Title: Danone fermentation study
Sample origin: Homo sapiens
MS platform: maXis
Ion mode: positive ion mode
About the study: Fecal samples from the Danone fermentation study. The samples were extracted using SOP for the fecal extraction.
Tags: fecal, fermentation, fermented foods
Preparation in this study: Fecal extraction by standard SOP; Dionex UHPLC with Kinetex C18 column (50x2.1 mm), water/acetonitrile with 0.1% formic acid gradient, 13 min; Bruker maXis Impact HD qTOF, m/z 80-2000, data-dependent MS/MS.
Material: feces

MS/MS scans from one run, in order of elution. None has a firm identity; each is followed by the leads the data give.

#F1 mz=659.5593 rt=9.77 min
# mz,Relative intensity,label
81.0255,7,
81.0666,12,
101.0718,7,
135.1154,16,C10H15+
143.1059,7,C8H15O2+
149.1323,20,C11H17+
151.1127,7,
163.1499,12,
177.1642,23,
181.1217,10,C11H17O2+
195.1347,7,
205.1910,7,
219.1715,7,
223.1722,10,
247.8277,7,
263.1981,10,
265.2453,15,
283.2627,100,C18H35O2+
284.2574,9,
299.2577,9,
341.2838,12,
359.2929,100,C24H39O2+
360.2941,32,
361.3052,10,
495.2742,7,
563.2346,8,
657.4495,11,
657.4854,9,
Call: Ion formula probably C42H75O5+.

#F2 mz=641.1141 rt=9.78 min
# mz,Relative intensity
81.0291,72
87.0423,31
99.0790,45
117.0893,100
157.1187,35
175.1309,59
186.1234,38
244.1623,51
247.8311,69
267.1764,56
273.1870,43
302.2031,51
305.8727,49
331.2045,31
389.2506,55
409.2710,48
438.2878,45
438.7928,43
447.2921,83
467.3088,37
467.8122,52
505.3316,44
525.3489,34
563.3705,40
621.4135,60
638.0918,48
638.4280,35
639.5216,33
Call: Ion formula probably C30H25O16+. A better scan would help confirm this. Some main peaks are unassigned, so the spectrum may be mixed.

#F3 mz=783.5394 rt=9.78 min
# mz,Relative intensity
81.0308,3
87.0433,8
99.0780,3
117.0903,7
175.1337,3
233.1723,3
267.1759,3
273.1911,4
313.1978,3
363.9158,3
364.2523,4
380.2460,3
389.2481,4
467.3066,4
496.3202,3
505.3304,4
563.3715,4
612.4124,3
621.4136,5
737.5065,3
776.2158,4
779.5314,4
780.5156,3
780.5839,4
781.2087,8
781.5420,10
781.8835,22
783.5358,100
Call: Low-mass fragments fit 117.0903 C6H13O2+, 87.0433 C4H7O2+. No confident formula. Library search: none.

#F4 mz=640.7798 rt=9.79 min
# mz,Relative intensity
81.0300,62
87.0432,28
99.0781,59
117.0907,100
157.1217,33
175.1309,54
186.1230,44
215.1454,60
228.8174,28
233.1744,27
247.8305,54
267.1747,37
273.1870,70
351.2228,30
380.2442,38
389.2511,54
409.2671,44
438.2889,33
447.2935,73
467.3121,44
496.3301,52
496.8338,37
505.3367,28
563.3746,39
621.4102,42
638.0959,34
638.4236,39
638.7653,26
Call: Low-mass fragments fit 157.1217 C9H17O2+, 117.0907 C6H13O2+, 87.0432 C4H7O2+. No confident formula. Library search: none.

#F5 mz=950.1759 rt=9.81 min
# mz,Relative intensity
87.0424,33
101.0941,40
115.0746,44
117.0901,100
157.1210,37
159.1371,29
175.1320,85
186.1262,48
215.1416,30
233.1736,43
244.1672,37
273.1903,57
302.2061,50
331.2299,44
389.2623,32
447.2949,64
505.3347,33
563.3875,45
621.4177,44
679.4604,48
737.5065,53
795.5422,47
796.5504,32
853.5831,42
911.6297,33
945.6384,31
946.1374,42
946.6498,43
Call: Low-mass fragments fit 159.1371 C9H19O2+, 117.0901 C6H13O2+, 115.0746 C6H11O2+. No confident formula. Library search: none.

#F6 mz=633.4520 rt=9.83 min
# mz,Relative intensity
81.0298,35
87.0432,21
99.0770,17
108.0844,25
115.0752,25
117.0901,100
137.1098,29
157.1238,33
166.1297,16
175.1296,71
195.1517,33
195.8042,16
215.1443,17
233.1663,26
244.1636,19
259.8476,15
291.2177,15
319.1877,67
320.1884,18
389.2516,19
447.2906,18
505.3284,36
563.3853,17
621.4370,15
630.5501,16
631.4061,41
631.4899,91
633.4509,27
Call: Low-mass fragments fit 117.0901 C6H13O2+, 115.0752 C6H11O2+, 87.0432 C4H7O2+. No confident formula. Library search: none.

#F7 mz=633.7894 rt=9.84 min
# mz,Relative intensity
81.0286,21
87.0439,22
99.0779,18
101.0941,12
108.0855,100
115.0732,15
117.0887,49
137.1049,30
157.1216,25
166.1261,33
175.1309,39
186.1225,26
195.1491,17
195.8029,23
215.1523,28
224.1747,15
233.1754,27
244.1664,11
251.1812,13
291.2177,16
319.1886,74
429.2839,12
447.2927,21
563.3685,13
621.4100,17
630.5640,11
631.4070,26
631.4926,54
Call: Low-mass fragments fit 157.1216 C9H17O2+, 87.0439 C4H7O2+. No confident formula. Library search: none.

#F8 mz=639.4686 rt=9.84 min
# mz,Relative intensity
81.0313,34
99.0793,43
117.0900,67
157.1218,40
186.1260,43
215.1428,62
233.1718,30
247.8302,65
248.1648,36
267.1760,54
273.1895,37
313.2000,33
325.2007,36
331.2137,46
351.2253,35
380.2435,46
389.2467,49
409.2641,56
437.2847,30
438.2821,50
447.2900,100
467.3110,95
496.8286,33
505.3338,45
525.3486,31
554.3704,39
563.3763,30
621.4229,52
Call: Low-mass fragments fit 157.1218 C9H17O2+, 117.0900 C6H13O2+. No confident formula. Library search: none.

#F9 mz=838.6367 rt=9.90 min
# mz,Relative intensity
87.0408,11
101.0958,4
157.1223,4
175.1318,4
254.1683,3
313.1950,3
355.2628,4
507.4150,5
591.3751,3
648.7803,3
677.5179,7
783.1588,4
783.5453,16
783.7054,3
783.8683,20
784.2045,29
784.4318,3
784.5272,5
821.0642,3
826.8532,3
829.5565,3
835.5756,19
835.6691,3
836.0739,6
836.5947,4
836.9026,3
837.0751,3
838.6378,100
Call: Ion formula probably C46H89NNaO10+. Another ion of the same compound would help confirm this.

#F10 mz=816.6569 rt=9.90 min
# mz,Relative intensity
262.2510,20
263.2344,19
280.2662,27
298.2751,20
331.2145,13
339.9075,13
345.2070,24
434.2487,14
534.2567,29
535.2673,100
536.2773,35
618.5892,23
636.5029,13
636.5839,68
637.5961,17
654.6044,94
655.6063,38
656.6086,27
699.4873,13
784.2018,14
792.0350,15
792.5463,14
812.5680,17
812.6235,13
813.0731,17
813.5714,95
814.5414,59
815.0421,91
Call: Ion formula probably C46H90NO10+. A better scan would help confirm this.

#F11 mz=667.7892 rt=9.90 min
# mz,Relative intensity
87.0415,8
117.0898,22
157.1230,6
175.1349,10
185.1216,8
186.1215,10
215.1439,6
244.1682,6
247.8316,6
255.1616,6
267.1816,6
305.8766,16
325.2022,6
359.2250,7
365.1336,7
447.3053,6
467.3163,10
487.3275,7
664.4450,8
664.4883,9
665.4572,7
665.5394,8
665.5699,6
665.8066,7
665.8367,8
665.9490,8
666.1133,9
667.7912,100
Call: Reads as inorganic or metal-containing ion. A better scan would help confirm this.

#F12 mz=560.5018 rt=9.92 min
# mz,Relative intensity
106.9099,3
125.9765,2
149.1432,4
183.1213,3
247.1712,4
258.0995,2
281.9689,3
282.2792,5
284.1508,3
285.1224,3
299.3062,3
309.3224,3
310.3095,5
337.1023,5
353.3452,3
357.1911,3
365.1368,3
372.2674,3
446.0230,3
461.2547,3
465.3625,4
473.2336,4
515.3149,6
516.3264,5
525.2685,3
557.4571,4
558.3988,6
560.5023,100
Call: Ion formula probably C36H66NO3+. A better scan would help confirm this.

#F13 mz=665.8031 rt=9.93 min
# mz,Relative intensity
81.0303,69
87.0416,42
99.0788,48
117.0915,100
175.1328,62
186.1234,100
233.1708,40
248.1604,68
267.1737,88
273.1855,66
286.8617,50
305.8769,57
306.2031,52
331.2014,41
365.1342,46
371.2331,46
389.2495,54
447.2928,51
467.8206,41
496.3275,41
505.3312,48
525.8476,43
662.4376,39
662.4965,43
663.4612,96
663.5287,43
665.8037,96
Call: Reads as inorganic or metal-containing ion. A better scan would help confirm this.

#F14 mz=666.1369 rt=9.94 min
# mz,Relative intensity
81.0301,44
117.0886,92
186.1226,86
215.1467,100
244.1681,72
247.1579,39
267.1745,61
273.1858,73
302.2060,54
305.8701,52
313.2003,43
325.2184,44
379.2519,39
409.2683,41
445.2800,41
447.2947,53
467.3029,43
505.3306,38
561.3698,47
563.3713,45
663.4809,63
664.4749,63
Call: Reads as inorganic or metal-containing ion. A better scan would help confirm this.

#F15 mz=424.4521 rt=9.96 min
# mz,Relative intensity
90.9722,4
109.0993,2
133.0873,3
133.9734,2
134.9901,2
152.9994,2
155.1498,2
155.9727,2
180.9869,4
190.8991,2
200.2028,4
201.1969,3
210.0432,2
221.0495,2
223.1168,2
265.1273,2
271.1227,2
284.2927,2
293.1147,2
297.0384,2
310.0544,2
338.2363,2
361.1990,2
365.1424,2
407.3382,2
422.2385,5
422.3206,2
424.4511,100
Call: Ion formula probably C28H58NO+. A better scan would help confirm this.

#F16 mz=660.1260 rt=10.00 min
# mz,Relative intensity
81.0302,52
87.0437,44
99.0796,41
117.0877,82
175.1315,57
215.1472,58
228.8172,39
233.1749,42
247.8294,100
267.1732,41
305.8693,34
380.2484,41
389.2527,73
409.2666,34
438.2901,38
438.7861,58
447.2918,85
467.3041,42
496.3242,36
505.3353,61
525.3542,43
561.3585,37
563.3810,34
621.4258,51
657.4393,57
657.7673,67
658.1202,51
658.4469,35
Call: Low-mass fragments fit 99.0796 C6H11O+, 87.0437 C4H7O2+. No confident formula. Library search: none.

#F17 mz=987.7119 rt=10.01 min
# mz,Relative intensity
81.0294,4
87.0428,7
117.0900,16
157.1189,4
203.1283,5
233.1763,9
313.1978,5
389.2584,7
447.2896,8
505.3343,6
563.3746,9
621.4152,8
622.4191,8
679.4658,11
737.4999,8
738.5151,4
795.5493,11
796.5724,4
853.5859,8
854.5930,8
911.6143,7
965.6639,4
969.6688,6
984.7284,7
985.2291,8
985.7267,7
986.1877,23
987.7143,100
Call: Low-mass fragments fit 117.0900 C6H13O2+. No confident formula. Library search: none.

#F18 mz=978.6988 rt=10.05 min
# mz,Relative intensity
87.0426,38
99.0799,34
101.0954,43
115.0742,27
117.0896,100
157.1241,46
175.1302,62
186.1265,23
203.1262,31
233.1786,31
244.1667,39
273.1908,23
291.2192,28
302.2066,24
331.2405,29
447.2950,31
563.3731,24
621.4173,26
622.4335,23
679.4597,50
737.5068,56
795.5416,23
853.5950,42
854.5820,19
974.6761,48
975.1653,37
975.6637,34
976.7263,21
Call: Low-mass fragments fit 101.0954 C6H13O+, 99.0799 C6H11O+. No confident formula. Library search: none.

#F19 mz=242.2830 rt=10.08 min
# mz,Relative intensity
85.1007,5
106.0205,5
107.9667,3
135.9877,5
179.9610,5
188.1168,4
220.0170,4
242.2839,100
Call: Ion formula probably C16H36N+. A better scan would help confirm this.
